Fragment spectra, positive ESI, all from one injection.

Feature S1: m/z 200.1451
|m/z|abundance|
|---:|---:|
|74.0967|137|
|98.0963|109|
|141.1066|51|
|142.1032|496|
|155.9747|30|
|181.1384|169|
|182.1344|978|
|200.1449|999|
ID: Neutral losses: H2O to 182.1344. Fragments with one fitting formula: 98.0963 C6H12N+, 74.0967 C4H12N+. No confident formula. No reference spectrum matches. It comes off at 0.5 min.

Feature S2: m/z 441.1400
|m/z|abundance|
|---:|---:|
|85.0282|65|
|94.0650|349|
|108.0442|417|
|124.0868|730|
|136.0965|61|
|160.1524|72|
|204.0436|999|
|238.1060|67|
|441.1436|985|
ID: Fragments with one fitting formula: 136.0965 C5H14NO3+, 124.0868 C6H10N3+, 108.0442 C6H6NO+, 94.0650 C6H8N+, 85.0282 C4H5O2+. Formula candidates: C21H21N4O7+, score 0.31. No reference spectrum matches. It comes off at 0.9 min.

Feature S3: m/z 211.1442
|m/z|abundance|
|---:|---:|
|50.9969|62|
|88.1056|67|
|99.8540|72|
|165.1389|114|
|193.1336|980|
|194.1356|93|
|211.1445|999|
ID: Tentatively 8-(1H-imidazol-5-yl)octanoic acid, O=C(O)CCCCCCCc1cnc[nH]1 (C11H18N2O2, [M+H]+). It comes off at 2.0 min.
Annotated peaks: 165.1389 = C10H17N2+; 193.1336 = C11H17N2O+; 211.1445 = C11H19N2O2+ (precursor)
Structure candidates for C11H18N2O2 [M+H]+, most likely first: 8-(1H-imidazol-5-yl)octanoic acid, O=C(O)CCCCCCCc1cnc[nH]1 (0.53); not listed (0.47)

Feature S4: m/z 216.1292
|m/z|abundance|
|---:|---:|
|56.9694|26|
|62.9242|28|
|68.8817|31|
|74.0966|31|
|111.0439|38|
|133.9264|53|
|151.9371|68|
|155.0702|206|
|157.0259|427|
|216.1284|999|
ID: No confident formula. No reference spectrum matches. It comes off at 2.2 min.

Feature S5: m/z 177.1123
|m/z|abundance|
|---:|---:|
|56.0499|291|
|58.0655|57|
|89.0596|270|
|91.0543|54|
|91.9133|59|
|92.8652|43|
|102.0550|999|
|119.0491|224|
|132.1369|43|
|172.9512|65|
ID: Best ion formula, uncertain: C8H17O4+. Some main peaks are unassigned, so the spectrum may be mixed. It comes off at 2.3 min.

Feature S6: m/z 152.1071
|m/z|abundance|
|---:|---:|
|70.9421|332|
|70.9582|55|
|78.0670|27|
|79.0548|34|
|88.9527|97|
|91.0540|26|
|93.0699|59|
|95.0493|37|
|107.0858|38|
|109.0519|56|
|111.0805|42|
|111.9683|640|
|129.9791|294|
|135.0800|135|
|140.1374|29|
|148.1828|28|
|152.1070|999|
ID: Likely inorganic or metal-containing ion. This scan alone may not settle the call. It comes off at 2.3 min.

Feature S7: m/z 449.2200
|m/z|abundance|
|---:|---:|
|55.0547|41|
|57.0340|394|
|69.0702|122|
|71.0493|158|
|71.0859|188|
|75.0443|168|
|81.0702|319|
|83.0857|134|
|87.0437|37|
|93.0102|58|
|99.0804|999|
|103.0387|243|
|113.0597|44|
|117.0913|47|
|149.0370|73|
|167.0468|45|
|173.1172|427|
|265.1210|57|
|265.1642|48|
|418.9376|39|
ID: Fragments with one fitting formula: 173.1172 C9H17O3+, 103.0387 C4H7O3+, 99.0804 C6H11O+, 83.0857 C6H11+, 81.0702 C6H9+, 75.0443 C3H7O2+, 71.0859 C5H11+, 71.0493 C4H7O+, 69.0702 C5H9+, 57.0340 C3H5O+. Formula candidates: C24H34ClN2O4+, score 0.13. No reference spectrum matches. It comes off at 2.9 min.

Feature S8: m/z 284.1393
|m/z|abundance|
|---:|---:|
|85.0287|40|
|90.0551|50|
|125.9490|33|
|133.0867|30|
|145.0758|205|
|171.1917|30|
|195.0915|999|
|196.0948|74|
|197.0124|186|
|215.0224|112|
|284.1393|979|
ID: Fragments with one fitting formula: 145.0758 C9H9N2+. Formula candidates: C16H18N3O2+, score 0.42. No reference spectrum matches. It comes off at 3.0 min.

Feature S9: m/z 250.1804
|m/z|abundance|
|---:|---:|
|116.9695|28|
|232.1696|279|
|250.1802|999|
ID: The ion is C15H24NO2+. This scan alone may not settle the call. It comes off at 3.1 min.
Annotated peaks: 232.1696 = C15H22NO+; 250.1802 = C15H24NO2+ (precursor)

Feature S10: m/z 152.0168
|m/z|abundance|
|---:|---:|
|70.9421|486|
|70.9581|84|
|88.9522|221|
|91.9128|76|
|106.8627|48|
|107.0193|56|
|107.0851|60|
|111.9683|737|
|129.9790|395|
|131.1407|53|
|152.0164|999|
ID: Likely inorganic or metal-containing ion. It comes off at 3.3 min.

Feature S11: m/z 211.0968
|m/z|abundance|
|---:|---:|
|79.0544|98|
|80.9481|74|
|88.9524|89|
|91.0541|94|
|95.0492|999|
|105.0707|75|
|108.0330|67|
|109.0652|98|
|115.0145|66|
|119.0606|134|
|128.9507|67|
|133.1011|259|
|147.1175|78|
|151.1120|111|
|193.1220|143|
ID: Best ion formula, uncertain: C11H15O4+. It comes off at 3.4 min.
Annotated peaks: 79.0544 = C6H7+; 91.0541 = C7H7+; 95.0492 = C6H7O+; 105.0707 = C8H9+; 109.0652 = C7H9O+; 133.1011 = C10H13+

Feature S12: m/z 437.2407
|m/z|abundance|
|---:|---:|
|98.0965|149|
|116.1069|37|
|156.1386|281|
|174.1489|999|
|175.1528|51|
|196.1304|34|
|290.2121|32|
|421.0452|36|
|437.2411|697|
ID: Best ion formula, uncertain: C24H34N2NaO4+. Another ion of the same compound would help confirm this. It comes off at 4.4 min.
Annotated peaks: 98.0965 = C6H12N+; 156.1386 = C9H18NO+; 174.1489 = C9H20NO2+; 437.2411 = C24H34N2NaO4+ (precursor)

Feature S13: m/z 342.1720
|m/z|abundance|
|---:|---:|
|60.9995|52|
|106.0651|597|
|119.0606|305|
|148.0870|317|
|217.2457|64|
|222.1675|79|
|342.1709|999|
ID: Fragments with one fitting formula: 148.0870 C8H10N3+, 119.0606 C7H7N2+, 106.0651 C7H8N+. Formula candidates: C20H25ClN3+, score 0.08. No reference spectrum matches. It comes off at 4.4 min.

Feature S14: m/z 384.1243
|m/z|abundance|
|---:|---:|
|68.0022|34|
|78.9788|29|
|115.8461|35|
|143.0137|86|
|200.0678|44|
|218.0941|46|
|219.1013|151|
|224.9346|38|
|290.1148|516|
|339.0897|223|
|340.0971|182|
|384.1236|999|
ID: Formula candidates: C21H19FNO5+, score 0.34; C19H23NNaO4S+, score 0.22. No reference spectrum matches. It comes off at 4.5 min.

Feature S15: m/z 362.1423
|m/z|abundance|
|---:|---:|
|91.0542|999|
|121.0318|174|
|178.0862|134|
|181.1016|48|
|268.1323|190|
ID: Formula candidates: C19H24NO4S+, score 0.64. Top candidate: [M+H]+ of C19H23NO4S. If C19H24NO4S+: peaks explained: 268.1323 C17H18NO2+, 181.1016 C14H13+, 178.0862 C10H12NO2+, 121.0318 C4H9O2S+, 91.0542 C7H7+. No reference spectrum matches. It comes off at 4.5 min.

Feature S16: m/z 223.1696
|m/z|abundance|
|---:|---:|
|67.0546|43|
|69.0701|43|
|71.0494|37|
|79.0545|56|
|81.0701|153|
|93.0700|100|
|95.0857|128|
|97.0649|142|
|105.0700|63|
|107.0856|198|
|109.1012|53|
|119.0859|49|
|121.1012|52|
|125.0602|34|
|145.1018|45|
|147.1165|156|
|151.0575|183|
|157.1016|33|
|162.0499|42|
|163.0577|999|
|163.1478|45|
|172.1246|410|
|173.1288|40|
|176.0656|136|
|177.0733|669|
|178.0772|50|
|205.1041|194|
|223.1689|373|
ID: Best ion formula, uncertain: C14H23O2+. It comes off at 4.5 min.

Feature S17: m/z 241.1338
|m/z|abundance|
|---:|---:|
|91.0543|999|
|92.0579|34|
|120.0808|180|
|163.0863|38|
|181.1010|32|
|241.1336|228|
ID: Tentatively 1,3-Dibenzylurea, O=C(NCc1ccccc1)NCc1ccccc1 (C15H16N2O, [M+H]+). Likely class: Benzene and substituted derivatives. It comes off at 4.5 min.
Annotated peaks: 91.0543 = C7H7+; 120.0808 = C8H10N+; 241.1336 = C15H17N2O+ (precursor)
Structure candidates for C15H16N2O [M+H]+, most likely first: 1,3-Dibenzylurea, O=C(NCc1ccccc1)NCc1ccccc1 (0.52); not listed (0.48)

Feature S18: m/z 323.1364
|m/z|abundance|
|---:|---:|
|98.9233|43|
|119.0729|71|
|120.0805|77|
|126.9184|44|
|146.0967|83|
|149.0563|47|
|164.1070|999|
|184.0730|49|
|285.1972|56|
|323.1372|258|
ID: Best ion formula, uncertain: C17H20N2NaO3+. It comes off at 4.7 min.
Annotated peaks: 120.0805 = C8H10N+; 146.0967 = C10H12N+; 149.0563 = C7H10NaO2+; 164.1070 = C10H14NO+; 184.0730 = C10H11NNaO+; 323.1372 = C17H20N2NaO3+ (precursor)
Structure candidates for C17H20N2O3 [M+Na]+, most likely first: Bifenazate, COc1ccc(-c2ccccc2)cc1NNC(=O)OC(C)C (0.15); not listed (0.85)

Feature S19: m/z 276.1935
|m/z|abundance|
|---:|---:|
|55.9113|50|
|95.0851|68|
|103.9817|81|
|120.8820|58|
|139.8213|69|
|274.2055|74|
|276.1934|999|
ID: The ion is C15H27NNaO2+. Another ion of the same compound would help confirm this. It comes off at 4.9 min.

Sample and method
Sample origin: Homo sapiens
Mass spectrometer: Q Exactive
Sampling clock time: 5:20
Clinical group: sleep deprivation
Extract: methanol-water (4:1)
Method: C18 positive mode Q Exactive
Time: Visit1
Material: blood plasma
Dataset: ONR Primary - Human-Plasma
Tags: GNPS, metabolomics, sleep, humans
